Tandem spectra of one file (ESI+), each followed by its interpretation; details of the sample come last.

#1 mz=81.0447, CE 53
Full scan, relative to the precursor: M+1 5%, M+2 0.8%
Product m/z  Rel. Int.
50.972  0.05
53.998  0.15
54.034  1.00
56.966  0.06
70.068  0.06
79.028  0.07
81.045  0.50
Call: Likely formula C4H4N2 ([M+H]+, ion C4H5N2+). A better scan would help confirm this. tR 32.1 min.
Possible structures for C4H4N2 [M+H]+ (probability): Pyrimidine, c1cncnc1 (0.33) | Pyrazine, c1cnccn1 (0.19) | Pyridazine, c1ccnnc1 (0.06) | not listed (0.42)
Peak assignments: 81.045 C4H5N2+ (precursor) | 54.034 C3H4N+ (HCN lost)

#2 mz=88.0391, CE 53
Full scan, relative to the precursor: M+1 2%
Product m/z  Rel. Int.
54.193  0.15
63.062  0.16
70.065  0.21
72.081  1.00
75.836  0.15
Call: Composition C3H6NO2+; not identified further. Much of the strong signal is not assigned to this ion. tR 32.1 min.

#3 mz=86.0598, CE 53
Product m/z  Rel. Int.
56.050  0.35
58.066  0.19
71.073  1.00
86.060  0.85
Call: Likely formula C4H7NO ([M+H]+, ion C4H8NO+). tR 32.1 min.

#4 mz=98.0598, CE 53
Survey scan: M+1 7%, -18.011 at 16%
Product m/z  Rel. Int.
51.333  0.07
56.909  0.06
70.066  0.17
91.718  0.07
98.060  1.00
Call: Composition C5H8NO+; not identified further. A better scan would help confirm this. tR 32.1 min.

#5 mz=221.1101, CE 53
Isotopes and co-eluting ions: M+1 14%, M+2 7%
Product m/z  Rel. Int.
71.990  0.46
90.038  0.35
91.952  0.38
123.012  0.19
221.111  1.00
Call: [M+H]+ of C12H16N2S, probably Xylazine, Cc1cccc(C)c1NC1=NCCCS1. tR 32.1 min.
Possible structures for C12H16N2S [M+H]+ (probability): Xylazine, Cc1cccc(C)c1NC1=NCCCS1 (0.71) | N-(2,5-dimethylphenyl)-5,6-dihydro-4H-1,3-thiazin-2-amine, Cc1ccc(C)c(NC2=NCCCS2)c1 (0.03) | N-(3,5-dimethylphenyl)-5,6-dihydro-4H-1,3-thiazin-2-amine, Cc1cc(C)cc(NC2=NCCCS2)c1 (0.03) | not listed (0.23)
Peak assignments: 221.111 C12H17N2S+ (precursor) | 90.038 C3H8NS+ (C9H9N lost) | 71.990 C2H2NS+ (C10H15N lost)

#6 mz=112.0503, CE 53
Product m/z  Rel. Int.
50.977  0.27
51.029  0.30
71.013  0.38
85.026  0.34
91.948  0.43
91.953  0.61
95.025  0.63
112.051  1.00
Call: Likely formula C4H5N3O ([M+H]+, ion C4H6N3O+). Much of the strong signal is not assigned to this ion. tR 32.1 min.

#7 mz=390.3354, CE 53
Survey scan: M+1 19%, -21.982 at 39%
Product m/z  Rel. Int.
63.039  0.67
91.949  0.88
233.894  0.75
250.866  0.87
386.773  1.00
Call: Tentative composition C25H44NO2+. A better scan would help confirm this. Much of the strong signal is not assigned to this ion. tR 32.1 min.

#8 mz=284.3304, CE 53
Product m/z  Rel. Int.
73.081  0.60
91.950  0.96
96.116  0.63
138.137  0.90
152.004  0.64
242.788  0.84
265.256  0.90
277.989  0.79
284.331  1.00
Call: Tentative composition C19H42N+. Much of the strong signal is not assigned to this ion. tR 32.1 min.

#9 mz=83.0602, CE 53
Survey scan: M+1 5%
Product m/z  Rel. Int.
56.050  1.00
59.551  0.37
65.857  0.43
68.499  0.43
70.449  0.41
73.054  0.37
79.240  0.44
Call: Composition C4H7N2+; not identified further. A better scan would help confirm this. Much of the strong signal is not assigned to this ion. tR 32.2 min.

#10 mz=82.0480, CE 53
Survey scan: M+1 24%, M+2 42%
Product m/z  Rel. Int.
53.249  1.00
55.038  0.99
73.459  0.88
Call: Composition C4H5N2+; not identified further. The selected precursor is its M+1 isotope peak. tR 32.2 min.

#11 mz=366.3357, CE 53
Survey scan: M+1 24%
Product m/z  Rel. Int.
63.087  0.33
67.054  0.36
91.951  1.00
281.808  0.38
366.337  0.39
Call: Tentative composition C23H44NO2+. A better scan would help confirm this. Much of the strong signal is not assigned to this ion. tR 32.2 min.

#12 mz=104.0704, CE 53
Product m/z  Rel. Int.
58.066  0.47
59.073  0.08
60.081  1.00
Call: Likely formula C4H9NO2 ([M+H]+, ion C4H10NO2+). The spectrum may be mixed. tR 32.2 min.
Peak assignments: 60.081 C3H10N+ (CO2 lost) | 58.066 C3H8N+ (CH2O2 lost)

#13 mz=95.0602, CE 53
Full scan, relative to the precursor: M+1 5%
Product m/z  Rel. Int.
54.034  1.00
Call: Composition C5H7N2+; not identified further. tR 32.2 min.
Peak assignments: 54.034 C3H4N+ (C2H3N lost)

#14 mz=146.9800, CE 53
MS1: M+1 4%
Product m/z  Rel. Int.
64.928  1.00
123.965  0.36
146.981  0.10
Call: Reads as inorganic or metal-containing ion. tR 32.3 min.

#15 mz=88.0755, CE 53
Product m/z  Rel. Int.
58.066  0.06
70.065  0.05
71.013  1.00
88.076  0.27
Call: Composition C4H10NO+; not identified further. Much of the strong signal is not assigned to this ion. The spectrum may be mixed. tR 32.3 min.

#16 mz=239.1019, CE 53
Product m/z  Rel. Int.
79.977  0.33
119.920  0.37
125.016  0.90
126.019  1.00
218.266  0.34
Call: Composition C13H17ClNO+; not identified further. The selected precursor is its M+1 isotope peak. tR 32.3 min.

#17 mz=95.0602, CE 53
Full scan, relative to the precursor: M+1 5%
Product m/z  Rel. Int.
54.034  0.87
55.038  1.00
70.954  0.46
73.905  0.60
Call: Tentative composition C5H7N2+. Much of the strong signal is not assigned to this ion. tR 32.3 min.

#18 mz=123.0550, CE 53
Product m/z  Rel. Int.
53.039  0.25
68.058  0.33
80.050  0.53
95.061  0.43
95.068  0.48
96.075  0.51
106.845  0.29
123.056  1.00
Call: Likely formula C6H6N2O ([M+H]+, ion C6H7N2O+). The spectrum may be mixed. tR 32.3 min.

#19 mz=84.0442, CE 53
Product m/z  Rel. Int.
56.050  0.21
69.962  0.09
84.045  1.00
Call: Likely formula C4H5NO ([M+H]+, ion C4H6NO+). A better scan would help confirm this. The spectrum may be mixed. tR 32.3 min.
Peak assignments: 84.045 C4H6NO+ (precursor) | 56.050 C3H6N+ (CO lost)

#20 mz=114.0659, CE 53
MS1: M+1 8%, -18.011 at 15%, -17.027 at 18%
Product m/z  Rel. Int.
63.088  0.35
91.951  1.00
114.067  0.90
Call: Composition C4H8N3O+; not identified further. A better scan would help confirm this. tR 32.3 min.

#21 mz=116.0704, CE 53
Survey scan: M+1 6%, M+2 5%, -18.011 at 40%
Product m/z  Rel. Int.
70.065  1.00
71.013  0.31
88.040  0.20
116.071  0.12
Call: Tentatively Proline, O=C(O)C1CCCN1 (C5H9NO2, [M+H]+). Class: Carboxylic acids and derivatives. tR 32.3 min.
Possible structures for C5H9NO2 [M+H]+ (probability): Proline, O=C(O)C1CCCN1 (0.59) | not listed (0.41)
Peak assignments: 116.071 C5H10NO2+ (precursor) | 88.040 C3H6NO2+ (C2H4 lost) | 71.013 C3H3O2+ (C2H7N lost) | 70.065 C4H8N+ (CH2O2 lost)

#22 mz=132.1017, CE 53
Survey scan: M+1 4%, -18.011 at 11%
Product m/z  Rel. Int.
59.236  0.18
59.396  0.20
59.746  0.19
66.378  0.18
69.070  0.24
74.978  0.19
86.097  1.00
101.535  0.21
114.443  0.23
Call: Likely formula C6H13NO2 ([M+H]+, ion C6H14NO2+). tR 32.3 min.

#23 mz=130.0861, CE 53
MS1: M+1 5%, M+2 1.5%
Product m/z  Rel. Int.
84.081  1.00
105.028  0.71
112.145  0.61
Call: Likely formula C6H11NO2 ([M+H]+, ion C6H12NO2+). tR 32.3 min.

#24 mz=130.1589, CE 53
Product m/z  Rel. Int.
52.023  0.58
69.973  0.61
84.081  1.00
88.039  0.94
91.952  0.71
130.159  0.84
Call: Tentative composition C8H20N+. Much of the strong signal is not assigned to this ion. The spectrum may be mixed. tR 32.3 min.

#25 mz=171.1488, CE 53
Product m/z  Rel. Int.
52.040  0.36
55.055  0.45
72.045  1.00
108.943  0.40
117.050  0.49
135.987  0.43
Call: Tentative composition C9H19N2O+. Much of the strong signal is not assigned to this ion. tR 32.3 min.

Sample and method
Sample origin: Rattus norvegicus
Instrument: Thermo Q Exactive Orbitrap
Sample metadata: health: control (group housed); dose: 15 mg/kg/day; material: serum; time: 3 weeks treatment; treatment: fluoxetine; chromatography: HILIC; SeQuant ZIC-HILIC (150 x 2.1mm,5um)
Study: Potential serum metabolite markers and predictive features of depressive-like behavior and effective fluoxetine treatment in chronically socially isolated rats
